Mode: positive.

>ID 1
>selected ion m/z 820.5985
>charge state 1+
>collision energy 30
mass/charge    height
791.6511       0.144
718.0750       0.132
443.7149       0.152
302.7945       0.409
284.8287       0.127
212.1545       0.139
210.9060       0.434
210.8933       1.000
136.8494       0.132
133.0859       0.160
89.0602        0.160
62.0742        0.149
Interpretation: No formula scored well. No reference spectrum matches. Elutes at 144 s.

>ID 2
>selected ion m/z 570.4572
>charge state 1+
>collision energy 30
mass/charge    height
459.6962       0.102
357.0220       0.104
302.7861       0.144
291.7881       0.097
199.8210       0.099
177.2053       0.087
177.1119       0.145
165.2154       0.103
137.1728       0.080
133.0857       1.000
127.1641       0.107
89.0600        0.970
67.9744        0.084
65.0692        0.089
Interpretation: Ion formula probably C29H64NO9+. This spectrum alone may not be enough to confirm it. Confidence 0.76. Elutes at 144 s.
Peaks:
- 177.1119 = C8H17O4+
- 133.0857 = C6H13O3+
- 89.0600 = C4H9O2+

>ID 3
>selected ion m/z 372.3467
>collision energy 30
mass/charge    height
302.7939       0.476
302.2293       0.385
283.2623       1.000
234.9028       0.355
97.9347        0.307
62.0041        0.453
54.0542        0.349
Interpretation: Ion formula probably C22H46NO3+. Some main peaks are unassigned, so the spectrum may be mixed. Elutes at 145 s.

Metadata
Mass spectrometer: Thermo Q Exactive HF-X Orbitrap
Run type: pooled QC
Method: data-dependent MS2, positive mode
Sample: material: Hep3B Cells; chromatography: Reversed phase; Thermo Accucore C30 (150 x 2.1mm,2.6um)
Data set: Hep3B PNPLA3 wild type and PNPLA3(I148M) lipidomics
